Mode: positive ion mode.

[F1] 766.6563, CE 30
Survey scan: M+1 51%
57.071:18[C4H9+] 67.055:41[C5H7+] 69.071:16[C5H9+] 71.086:19[C5H11+] 81.071:26[C6H9+] 83.086:27[C6H11+] 85.102:11[C6H13+] 95.086:34[C7H11+] 97.102:18[C7H13+] 109.102:100[C8H13+] 155.107:12[C9H15O2+] 173.118:32[C9H17O3+] 467.373:74[C28H51O5+] 468.377:21 493.389:42[C30H53O5+] 494.393:15 577.520:36[C37H69O4+ (C9H19NO3 lost)] 578.523:14
Interpretation: Best ion formula, uncertain: C46H88NO7+. tR 39.7 min.

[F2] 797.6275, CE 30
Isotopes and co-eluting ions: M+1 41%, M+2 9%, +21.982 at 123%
57.071:25[C4H9+] 67.055:45[C5H7+] 71.050:24[C4H7O+] 81.071:35[C6H9+] 83.086:28[C6H11+] 95.086:46[C7H11+] 97.102:27[C7H13+] 109.102:100[C8H13+] 121.101:24[C9H13+] 173.118:23[C9H17O3+] 265.254:24[C18H33O+] 467.372:74[C26H52NaO5+] 481.391:44[C29H53O5+] 493.391:62[C30H53O5+] 507.402:46[C29H56NaO5+] 515.371:35[C30H52NaO5+] 577.522:81[C37H69O4+] 797.625:75[C48H86NaO7+ precursor]
Interpretation: Best ion formula, uncertain: C48H86NaO7+. tR 39.7 min.

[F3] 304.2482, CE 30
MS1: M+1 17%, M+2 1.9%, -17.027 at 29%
69.071:32[C5H9+] 71.050:3 111.117:100[C8H15+ (C8H19NO4 lost)] 112.121:8 199.170:6[C12H23O2+ (C4H11NO2 lost)]
Interpretation: [M+NH4]+ of C16H30O4, probably 2,2,4-Trimethyl-1,3-pentadienol diisobutyrate, CC(C)C(=O)OCC(C)(C)C(OC(=O)C(C)C)C(C)C. Likely class: Carboxylic acids and derivatives. (p = 0.87). tR 39.7 min.
Structure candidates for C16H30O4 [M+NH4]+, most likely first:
2,2,4-Trimethyl-1,3-pentadienol diisobutyrate, CC(C)C(=O)OCC(C)(C)C(OC(=O)C(C)C)C(C)C 87%
(3-butanoyloxy-2,2,4-trimethylpentyl) butanoate, CCCC(=O)OCC(C)(C)C(OC(=O)CCC)C(C)C 4%
not listed 9%

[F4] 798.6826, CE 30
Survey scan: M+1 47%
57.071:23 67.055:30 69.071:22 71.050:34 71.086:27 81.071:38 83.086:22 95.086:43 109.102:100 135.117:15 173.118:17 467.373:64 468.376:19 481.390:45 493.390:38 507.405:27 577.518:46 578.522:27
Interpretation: Not annotated. tR 39.7 min.

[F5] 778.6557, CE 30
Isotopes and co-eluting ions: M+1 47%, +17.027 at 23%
67.055:19[C5H7+] 69.071:16[C5H9+] 81.070:36[C6H9+] 83.086:15[C6H11+] 93.070:14[C7H9+] 95.086:94[C7H11+] 109.102:20[C8H13+] 219.866:16 259.830:15 268.710:14 479.374:100[C29H51O5+] 480.375:33 603.534:35
Interpretation: Best ion formula, uncertain: C47H88NO7+. tR 39.7 min.

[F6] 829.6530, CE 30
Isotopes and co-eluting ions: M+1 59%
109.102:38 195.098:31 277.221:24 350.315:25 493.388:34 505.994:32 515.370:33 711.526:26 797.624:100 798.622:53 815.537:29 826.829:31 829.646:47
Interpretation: Best ion formula, uncertain: C49H90NaO8+. This ion alone may not settle the call. tR 39.8 min.

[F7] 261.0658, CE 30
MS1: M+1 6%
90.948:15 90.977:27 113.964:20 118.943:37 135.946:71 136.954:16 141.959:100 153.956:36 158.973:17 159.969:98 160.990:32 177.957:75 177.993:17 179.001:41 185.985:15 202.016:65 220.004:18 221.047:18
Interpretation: Reads as iron adduct ion (FeC9H19NO4+). (p = 0.83). tR 39.8 min.

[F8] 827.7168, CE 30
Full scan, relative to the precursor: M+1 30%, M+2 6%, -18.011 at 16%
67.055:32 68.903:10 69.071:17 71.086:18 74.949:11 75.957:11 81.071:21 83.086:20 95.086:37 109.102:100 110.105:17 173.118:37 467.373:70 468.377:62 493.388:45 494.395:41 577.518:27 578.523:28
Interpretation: No confident match or formula. tR 39.8 min.

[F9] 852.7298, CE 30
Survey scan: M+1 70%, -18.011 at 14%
67.055:28[C5H7+] 69.071:11[C5H9+] 81.071:11[C6H9+] 83.086:13[C6H11+] 93.070:8[C7H9+] 95.086:20[C7H11+] 97.102:18[C7H13+] 109.102:65[C8H13+] 121.102:18[C9H13+] 123.117:11[C9H15+] 173.118:23[C9H17O3+] 258.920:8 265.253:23[C18H33O+] 285.699:9 493.390:100[C30H53O5+] 494.392:28 603.539:17 639.773:9
Interpretation: Best ion formula, uncertain: C51H98NO8+. (p = 0.58). tR 39.8 min.

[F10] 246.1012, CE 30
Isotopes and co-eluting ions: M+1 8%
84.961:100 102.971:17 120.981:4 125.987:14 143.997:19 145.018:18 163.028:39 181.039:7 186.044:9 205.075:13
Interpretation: Reads as calcium adduct ion (CaC9H20NO4+). (p = 0.85). tR 40.0 min.

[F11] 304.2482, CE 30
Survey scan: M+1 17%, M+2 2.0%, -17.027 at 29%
69.071:33[C5H9+] 71.050:2 111.118:100[C8H15+ (C8H19NO4 lost)] 112.121:8 199.170:6[C12H23O2+ (C4H11NO2 lost)]
Interpretation: [M+NH4]+ of C16H30O4, probably 2,2,4-Trimethyl-1,3-pentadienol diisobutyrate, CC(C)C(=O)OCC(C)(C)C(OC(=O)C(C)C)C(C)C. Likely class: Carboxylic acids and derivatives. (p = 0.87). tR 40.0 min.
Structure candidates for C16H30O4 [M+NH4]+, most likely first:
2,2,4-Trimethyl-1,3-pentadienol diisobutyrate, CC(C)C(=O)OCC(C)(C)C(OC(=O)C(C)C)C(C)C 87%
(3-butanoyloxy-2,2,4-trimethylpentyl) butanoate, CCCC(=O)OCC(C)(C)C(OC(=O)CCC)C(C)C 4%
not listed 9%

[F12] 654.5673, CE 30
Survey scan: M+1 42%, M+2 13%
55.055:15[C4H7+] 57.071:69[C4H9+] 69.071:29[C5H9+] 71.016:17 71.086:53[C5H11+] 81.071:22[C6H9+] 83.086:31[C6H11+] 95.086:48[C7H11+] 97.102:20[C7H13+] 109.102:46[C8H13+] 111.118:30[C8H15+] 117.055:20[C5H9O3+] 154.927:22 355.286:93[C21H39O4+] 356.288:100 357.293:45 381.303:46 382.305:62
Interpretation: The ion is C39H76NO6+. This scan alone may not settle the call. (p = 0.98). tR 40.0 min.

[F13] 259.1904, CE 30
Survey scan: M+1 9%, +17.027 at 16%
57.071:28[C4H9+] 83.050:8[C5H7O+ (C9H20O3 lost)] 101.060:69[C5H9O2+ (C9H18O2 lost)] 111.045:66[C6H7O2+ (C8H20O2 lost)] 113.061:15[C6H9O2+ (C8H18O2 lost)] 117.023:10 122.925:19 129.055:100[C6H9O3+ (C8H18O lost)] 135.034:27 147.066:67[C6H11O4+ (C8H16 lost)] 158.050:20 171.102:18[C9H15O3+ (C5H12O lost)] 174.985:35 175.064:9 177.081:17 185.119:14[C10H17O3+ (C4H10O lost)] 217.032:11 245.176:8[C13H25O4+ (CH2 lost)]
Interpretation: Tentatively dibutyladipate, CCCCOC(=O)CCCCC(=O)OCCCC (C14H26O4, [M+H]+). (p = 0.54). tR 40.1 min.
Structure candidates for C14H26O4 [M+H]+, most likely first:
dibutyladipate, CCCCOC(=O)CCCCC(=O)OCCCC 54%
Diisobutyl adipate, CC(C)COC(=O)CCCCC(=O)OCC(C)C 19%
not listed 27%

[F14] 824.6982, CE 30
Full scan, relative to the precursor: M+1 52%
67.055:42[C5H7+] 69.071:22[C5H9+] 71.050:29[C4H7O+] 81.071:37[C6H9+] 83.086:30[C6H11+] 95.086:37[C7H11+] 97.102:20[C7H13+] 109.102:83[C8H13+] 121.102:20[C9H13+] 135.118:19[C10H15+] 173.118:19[C9H17O3+] 265.252:22[C18H33O+] 493.390:100[C30H53O5+] 494.393:32 507.405:54[C31H55O5+] 508.407:18 603.535:49 604.538:18
Interpretation: Likely formula C49H90O8 ([M+NH4]+, ion C49H94NO8+). Likely class: Glycerolipids. (p = 0.92). tR 40.1 min.
Structure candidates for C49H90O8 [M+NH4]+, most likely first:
CCCCCCCCC=CCCCCCCCC(=O)OCC(COC(=O)CCCCCCCC=CCCCCCCCC)OC(=O)CCCCCCCC(O)OC (in silico) 10%
not listed 90%

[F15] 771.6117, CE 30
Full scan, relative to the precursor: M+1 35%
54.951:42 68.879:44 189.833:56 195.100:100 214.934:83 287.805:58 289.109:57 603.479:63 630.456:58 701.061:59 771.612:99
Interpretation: The ion is C46H84NaO7+. This ion alone may not settle the call. Some main peaks are unassigned, so the spectrum may be mixed. tR 40.2 min.

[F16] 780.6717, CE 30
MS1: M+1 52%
57.071:16[C4H9+] 67.055:44[C5H7+] 69.071:12[C5H9+] 72.887:9 81.071:31[C6H9+] 83.087:27[C6H11+] 95.049:11[C6H7O+] 95.086:36[C7H11+] 109.102:100[C8H13+] 123.118:12[C9H15+] 126.913:11 173.117:30[C9H17O3+] 301.896:11 481.391:70[C29H53O5+] 482.391:18 493.391:54[C30H53O5+] 591.534:50 629.960:12
Interpretation: Best ion formula, uncertain: C47H90NO7+. tR 40.2 min.

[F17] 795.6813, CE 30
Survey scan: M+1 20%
67.055:57[C5H7+] 69.070:18[C5H9+] 81.071:44[C6H9+] 83.086:48[C6H11+] 95.086:47[C7H11+] 96.089:16 109.102:100[C8H13+] 110.105:24 121.101:33[C9H13+] 173.117:31[C9H17O3+] 493.389:24[C30H53O5+] 494.392:67 495.395:82 496.399:29 499.244:16 549.139:17 605.539:28[C38H71NO4+•] 606.542:21
Interpretation: Best ion formula, uncertain: C47H91N2O7+. This ion alone may not settle the call. (p = 0.86). tR 40.3 min.

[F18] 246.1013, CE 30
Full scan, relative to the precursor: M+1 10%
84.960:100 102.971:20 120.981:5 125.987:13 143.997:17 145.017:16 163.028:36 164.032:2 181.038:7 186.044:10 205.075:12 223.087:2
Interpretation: Reads as calcium adduct ion (CaC9H20NO4+). (p = 0.85). tR 40.3 min.

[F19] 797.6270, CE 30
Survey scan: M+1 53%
67.055:17[C5H7+] 81.070:35[C6H9+] 83.048:18[C3H8NaO+] 95.086:25[C7H11+] 109.102:26[C8H13+] 137.863:15 164.205:20 195.099:46[C9H16NaO3+] 493.386:22[C28H54NaO5+] 515.370:65 516.374:49 525.441:17 797.629:100[C48H86NaO7+ precursor]
Interpretation: Best ion formula, uncertain: C48H86NaO7+. This ion alone may not settle the call. (p = 0.89). tR 40.3 min.

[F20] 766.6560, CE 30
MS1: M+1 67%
57.070:30[C4H9+] 63.029:27 81.071:36[C6H9+] 95.086:30[C7H11+] 109.102:100[C8H13+] 321.827:29 373.327:30 421.284:35[C24H39NO5+•] 424.421:30 467.373:63[C28H51O5+] 680.293:36
Interpretation: Best ion formula, uncertain: C46H88NO7+. This spectrum alone may not be enough to confirm it. (p = 0.81). tR 40.3 min.

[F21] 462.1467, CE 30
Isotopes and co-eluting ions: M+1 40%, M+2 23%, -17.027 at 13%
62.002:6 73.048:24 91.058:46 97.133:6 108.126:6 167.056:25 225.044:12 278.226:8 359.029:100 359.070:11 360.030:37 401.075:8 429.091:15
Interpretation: Likely siloxane background ion. (p = 0.95). tR 40.3 min.

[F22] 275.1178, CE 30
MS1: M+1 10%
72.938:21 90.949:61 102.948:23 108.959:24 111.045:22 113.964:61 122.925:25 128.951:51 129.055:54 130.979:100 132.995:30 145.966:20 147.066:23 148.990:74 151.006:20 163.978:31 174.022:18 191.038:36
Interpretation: Reads as iron adduct ion (FeC11H25NO3+). (p = 0.91). tR 40.3 min.

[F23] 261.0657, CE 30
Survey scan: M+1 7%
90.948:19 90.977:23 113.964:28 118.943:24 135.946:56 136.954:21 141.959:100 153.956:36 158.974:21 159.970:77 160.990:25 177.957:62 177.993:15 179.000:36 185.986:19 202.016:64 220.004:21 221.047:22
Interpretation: Reads as iron adduct ion (FeC9H19NO4+). (p = 0.83). tR 40.3 min.

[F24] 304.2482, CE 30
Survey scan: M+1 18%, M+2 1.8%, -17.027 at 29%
69.071:29[C5H9+] 71.050:2 111.117:100[C8H15+ (C8H19NO4 lost)] 112.121:8 199.170:6[C12H23O2+ (C4H11NO2 lost)]
Interpretation: [M+NH4]+ of C16H30O4, probably 2,2,4-Trimethyl-1,3-pentadienol diisobutyrate, CC(C)C(=O)OCC(C)(C)C(OC(=O)C(C)C)C(C)C. Likely class: Carboxylic acids and derivatives. (p = 0.87). tR 40.3 min.
Structure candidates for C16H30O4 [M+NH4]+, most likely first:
2,2,4-Trimethyl-1,3-pentadienol diisobutyrate, CC(C)C(=O)OCC(C)(C)C(OC(=O)C(C)C)C(C)C 87%
(3-butanoyloxy-2,2,4-trimethylpentyl) butanoate, CCCC(=O)OCC(C)(C)C(OC(=O)CCC)C(C)C 4%
not listed 9%

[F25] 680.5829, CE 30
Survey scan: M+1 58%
66.928:12 67.055:24[C5H7+] 81.071:34[C6H9+] 83.086:20[C6H11+] 95.086:21[C7H11+] 109.102:16[C8H13+] 121.102:29[C9H13+] 139.073:17 157.937:13 204.081:16 237.037:17 265.251:25 286.949:14 369.680:15 379.286:34[C23H39O4+] 381.301:100[C23H41O4+] 382.301:20 669.877:16
Interpretation: Likely formula C41H74O6 ([M+NH4]+, ion C41H78NO6+). (p = 0.76). tR 40.4 min.

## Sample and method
Organism listed for the study: Reticulitermes speratus
MS platform: Q Exactive
Run details: organism: Reticulitermes speratus; sex: female; tissue: Secondary queen midgut content; isolate: SQMC_MT552
Repository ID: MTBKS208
